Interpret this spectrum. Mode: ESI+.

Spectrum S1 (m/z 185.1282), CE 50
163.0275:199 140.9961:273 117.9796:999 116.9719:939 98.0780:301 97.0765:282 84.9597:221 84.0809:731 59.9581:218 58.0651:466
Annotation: Reads as multiply charged ion. This ion alone may not settle the call. (p = 0.90) The spectrum may be mixed. Observed at 11.6 min.

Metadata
Sample origin: Homo sapiens (uninfected)
Acquired on: Thermo Orbitrap Exploris 240
Dose: 41 µM
Time: 8 h
Material: red blood cells
Health: uninfected
Sample: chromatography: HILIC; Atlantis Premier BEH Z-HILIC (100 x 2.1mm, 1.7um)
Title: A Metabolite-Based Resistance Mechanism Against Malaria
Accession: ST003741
